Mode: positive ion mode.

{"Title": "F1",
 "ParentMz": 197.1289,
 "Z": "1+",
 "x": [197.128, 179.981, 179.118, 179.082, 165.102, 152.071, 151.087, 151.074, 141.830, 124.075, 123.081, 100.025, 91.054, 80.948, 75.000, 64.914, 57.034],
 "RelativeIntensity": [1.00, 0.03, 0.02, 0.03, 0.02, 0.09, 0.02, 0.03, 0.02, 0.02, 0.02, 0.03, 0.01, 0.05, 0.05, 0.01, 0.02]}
Ion formula C10H17N2O2+; adduct and structure open. This scan alone may not settle the call. Elutes at 0.9 min.

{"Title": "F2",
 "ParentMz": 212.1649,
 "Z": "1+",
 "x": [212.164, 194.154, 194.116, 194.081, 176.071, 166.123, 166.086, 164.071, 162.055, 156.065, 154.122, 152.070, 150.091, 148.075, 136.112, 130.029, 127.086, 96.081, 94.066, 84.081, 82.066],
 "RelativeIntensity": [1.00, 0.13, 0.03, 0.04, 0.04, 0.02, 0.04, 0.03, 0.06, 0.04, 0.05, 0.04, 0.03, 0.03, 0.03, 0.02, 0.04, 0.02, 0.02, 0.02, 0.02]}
Ion formula C12H22NO2+; adduct and structure open. May be an in-source fragment. Elutes at 0.9 min.

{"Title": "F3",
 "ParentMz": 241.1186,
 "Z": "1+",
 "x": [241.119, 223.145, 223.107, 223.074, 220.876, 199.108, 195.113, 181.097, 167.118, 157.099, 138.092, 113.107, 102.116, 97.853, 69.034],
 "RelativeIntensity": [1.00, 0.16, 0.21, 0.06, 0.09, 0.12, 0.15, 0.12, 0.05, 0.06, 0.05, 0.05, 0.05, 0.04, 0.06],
 "assignment": ["C11H17N2O4+ precursor", "", "", "", "", "C9H15N2O3+ loss of C2H2O", "C10H15N2O2+ loss of CH2O2", "C9H13N2O2+ loss of C2H4O2", "C9H15N2O+ loss of C2H2O3", "", "C8H12NO+", "C6H13N2+", "", "", "C4H5O+"]}
Tentative composition C11H17N2O4+. Confidence 0.81. Elutes at 1.0 min.
Structure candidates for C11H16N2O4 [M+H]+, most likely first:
  3-(2,4-dioxo-1,3-diazaspiro[4.5]decan-3-yl)propanoic acid, O=C(O)CCN1C(=O)NC2(CCCCC2)C1=O 26%
  not listed 74%

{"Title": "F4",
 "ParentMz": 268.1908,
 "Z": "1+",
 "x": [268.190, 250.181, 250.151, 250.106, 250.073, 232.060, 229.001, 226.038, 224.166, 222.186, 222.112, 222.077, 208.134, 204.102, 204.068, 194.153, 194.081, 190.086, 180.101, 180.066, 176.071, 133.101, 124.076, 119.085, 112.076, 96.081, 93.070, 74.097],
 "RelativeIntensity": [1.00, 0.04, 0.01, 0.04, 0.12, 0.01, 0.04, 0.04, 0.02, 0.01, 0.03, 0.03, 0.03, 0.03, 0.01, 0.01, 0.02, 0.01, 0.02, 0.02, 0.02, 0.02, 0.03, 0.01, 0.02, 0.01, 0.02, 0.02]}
Likely formula C15H25NO3 ([M+H]+, ion C15H26NO3+). Elutes at 2.0 min.

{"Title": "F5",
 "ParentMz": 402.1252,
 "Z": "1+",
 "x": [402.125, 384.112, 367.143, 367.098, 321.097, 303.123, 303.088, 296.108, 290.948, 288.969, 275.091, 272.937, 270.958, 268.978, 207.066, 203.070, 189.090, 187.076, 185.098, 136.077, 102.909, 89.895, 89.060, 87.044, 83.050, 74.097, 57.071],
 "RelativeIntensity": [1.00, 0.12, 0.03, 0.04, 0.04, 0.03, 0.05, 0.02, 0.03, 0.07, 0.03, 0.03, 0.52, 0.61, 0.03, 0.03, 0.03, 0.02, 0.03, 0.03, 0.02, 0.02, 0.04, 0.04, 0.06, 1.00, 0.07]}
Small ions: 83.050 C5H7O+, 74.097 C4H12N+, 57.071 C4H9+. Elutes at 2.7 min.

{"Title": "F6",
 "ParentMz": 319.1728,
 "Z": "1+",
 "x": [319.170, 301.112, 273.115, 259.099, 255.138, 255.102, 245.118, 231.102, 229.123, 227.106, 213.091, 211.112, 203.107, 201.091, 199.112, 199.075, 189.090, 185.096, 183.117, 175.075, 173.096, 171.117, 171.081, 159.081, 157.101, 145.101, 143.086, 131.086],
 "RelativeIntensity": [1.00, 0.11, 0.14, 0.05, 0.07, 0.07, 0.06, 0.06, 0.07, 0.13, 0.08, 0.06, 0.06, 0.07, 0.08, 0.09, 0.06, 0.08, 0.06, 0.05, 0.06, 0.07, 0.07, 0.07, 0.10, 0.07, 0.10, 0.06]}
Reads as calcium adduct ion (CaC13H31N2O2S+). Confidence 0.51. Elutes at 2.9 min.

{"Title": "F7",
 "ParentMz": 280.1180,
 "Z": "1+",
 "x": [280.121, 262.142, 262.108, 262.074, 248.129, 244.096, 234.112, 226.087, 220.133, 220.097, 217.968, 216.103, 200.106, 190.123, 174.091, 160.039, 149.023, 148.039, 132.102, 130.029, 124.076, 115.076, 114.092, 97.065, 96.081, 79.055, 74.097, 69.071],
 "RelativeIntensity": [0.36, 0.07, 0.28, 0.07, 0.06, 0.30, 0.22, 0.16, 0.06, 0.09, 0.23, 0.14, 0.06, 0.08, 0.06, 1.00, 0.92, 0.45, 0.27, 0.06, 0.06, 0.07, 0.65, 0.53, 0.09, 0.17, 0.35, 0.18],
 "assignment": ["C14H18NO5+ precursor", "", "C14H16NO4+ loss of H2O", "", "", "", "", "C14H12NO2+ loss of 3 H2O", "", "C12H14NO3+ loss of C2H4O2", "", "C13H14NO2+ loss of CH2O2 + H2O", "", "C12H16NO+ loss of C2H2O4", "C11H12NO+", "C9H6NO2+", "C8H5O3+", "C8H6NO2+", "C6H14NO2+", "", "C7H10NO+", "C6H11O2+", "C6H12NO+", "C6H9O+", "C6H10N+", "C6H7+", "C4H12N+", "C5H9+"]}
Tentatively 2-(5-carboxypentylcarbamoyl)benzoic acid, O=C(O)CCCCCNC(=O)c1ccccc1C(=O)O (C14H17NO5, [M+H]+). Class: Benzene and substituted derivatives. Confidence 0.51. Elutes at 3.6 min.
Structure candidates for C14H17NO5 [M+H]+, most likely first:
  2-(5-carboxypentylcarbamoyl)benzoic acid, O=C(O)CCCCCNC(=O)c1ccccc1C(=O)O 51%
  not listed 49%

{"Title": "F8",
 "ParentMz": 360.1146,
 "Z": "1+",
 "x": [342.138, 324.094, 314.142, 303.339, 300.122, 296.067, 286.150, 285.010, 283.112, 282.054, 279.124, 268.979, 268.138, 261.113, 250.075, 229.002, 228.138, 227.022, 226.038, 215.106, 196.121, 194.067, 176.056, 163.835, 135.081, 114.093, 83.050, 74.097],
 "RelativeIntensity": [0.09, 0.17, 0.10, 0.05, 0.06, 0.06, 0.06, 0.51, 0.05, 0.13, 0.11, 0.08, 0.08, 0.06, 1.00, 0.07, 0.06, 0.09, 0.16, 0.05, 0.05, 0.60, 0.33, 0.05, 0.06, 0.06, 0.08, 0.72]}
Precursor loses 2 H2O to 324.094. Ranked ion formulas (unconfirmed): C12H26NO7S2+ (score 0.67, explains 57%). Assuming C12H26NO7S2+: fragments: 324.094 C12H22NO5S2+, 250.075 C9H16NO5S+, 227.022 C6H11O7S+, 226.038 C6H12NO6S+, 135.081 C9H11O+, 114.093 C6H12NO+, 83.050 C5H7O+, 74.097 C4H12N+. Elutes at 4.1 min.

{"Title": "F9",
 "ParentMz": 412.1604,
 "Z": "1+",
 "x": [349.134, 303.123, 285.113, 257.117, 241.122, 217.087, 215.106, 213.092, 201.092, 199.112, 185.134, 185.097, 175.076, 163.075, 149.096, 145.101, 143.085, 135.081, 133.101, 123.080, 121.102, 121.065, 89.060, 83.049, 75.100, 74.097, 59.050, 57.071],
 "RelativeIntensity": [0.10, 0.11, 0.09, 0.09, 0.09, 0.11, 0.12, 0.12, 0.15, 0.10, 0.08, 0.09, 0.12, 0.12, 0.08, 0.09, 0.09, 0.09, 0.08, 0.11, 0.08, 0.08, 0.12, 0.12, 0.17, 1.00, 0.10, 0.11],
 "assignment": ["", "C17H19O5+", "C17H17O4+", "", "", "C13H13O3+", "C14H15O2+", "C14H13O2+", "C13H13O2+", "C14H15O+", "C14H17+", "C13H13O+", "C11H11O2+", "C10H11O2+", "C10H13O+", "C11H13+", "C11H11+", "C9H11O+", "C10H13+", "C8H11O+", "C9H13+", "C8H9O+", "C4H9O2+", "C5H7O+", "", "", "C3H7O+", "C4H9+"]}
Tentative composition C19H26NO9+. Confidence 0.69. Elutes at 4.2 min.

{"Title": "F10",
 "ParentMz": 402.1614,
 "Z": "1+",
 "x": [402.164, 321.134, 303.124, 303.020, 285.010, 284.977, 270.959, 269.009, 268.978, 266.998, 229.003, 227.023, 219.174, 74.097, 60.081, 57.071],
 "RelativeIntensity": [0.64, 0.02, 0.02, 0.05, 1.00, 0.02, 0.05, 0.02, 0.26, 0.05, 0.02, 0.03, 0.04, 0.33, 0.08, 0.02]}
Likely siloxane background ion. Confidence 0.95. Elutes at 4.3 min.

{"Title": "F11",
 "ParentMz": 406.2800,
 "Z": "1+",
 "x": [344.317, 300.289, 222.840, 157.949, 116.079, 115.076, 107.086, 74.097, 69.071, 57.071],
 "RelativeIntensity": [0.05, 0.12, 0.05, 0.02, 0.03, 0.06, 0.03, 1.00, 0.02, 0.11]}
Ranked ion formulas (unconfirmed): C20H40NO7+ (score 0.54, explains 47%). Assuming C20H40NO7+: fragments: 115.076 C6H11O2+, 57.071 C4H9+. Elutes at 7.1 min.

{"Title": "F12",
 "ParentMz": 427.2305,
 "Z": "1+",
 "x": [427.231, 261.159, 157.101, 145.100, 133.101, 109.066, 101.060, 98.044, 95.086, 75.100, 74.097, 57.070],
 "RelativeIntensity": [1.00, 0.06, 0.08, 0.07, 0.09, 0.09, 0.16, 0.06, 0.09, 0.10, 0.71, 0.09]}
Small ions: 133.101 C10H13+, 109.066 C7H9O+, 101.060 C5H9O2+, 95.086 C7H11+, 74.097 C4H12N+, 57.070 C4H9+. Elutes at 7.1 min.

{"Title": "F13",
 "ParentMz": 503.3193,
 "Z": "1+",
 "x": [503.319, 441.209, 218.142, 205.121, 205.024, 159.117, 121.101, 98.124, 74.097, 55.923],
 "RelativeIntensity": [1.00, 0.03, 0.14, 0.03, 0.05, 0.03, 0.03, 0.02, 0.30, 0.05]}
Small ions: 159.117 C12H15+, 74.097 C4H12N+. Elutes at 7.2 min.

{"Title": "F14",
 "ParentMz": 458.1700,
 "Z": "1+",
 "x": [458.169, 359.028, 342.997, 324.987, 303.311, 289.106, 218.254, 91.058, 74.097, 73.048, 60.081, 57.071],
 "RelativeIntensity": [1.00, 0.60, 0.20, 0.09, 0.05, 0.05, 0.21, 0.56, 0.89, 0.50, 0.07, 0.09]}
Small ions: 74.097 C4H12N+, 60.081 C3H10N+. Elutes at 7.8 min.

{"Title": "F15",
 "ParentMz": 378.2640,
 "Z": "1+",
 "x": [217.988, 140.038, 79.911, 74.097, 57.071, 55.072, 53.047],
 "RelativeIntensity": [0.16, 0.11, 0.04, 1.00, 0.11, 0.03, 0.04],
 "assignment": ["", "", "", "C4H12N+", "C4H9+", "", ""]}
Tentative composition C22H36NO4+. Confidence 0.79. Elutes at 7.8 min.
Structure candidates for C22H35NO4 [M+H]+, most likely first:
  p-nitrophenyl palmitate, CCCCCCCCCCCCCCCC(=O)Oc1ccc([N+](=O)[O-])cc1 11%
  4-[11-(butylamino)-11-oxoundecoxy]benzoic acid, CCCCNC(=O)CCCCCCCCCCOc1ccc(C(=O)O)cc1 4%
  not listed 85%

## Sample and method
Source given for the study: environmental samples
Acquired on: Q Exactive HF
Preparation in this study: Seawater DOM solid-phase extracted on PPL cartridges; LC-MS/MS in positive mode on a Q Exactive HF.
Sample: extract: PPL solid-phase extraction; setting: incubation experiment E1; method: LC-MS/MS positive mode, Q Exactive HF; material: seawater dissolved organic matter
Project: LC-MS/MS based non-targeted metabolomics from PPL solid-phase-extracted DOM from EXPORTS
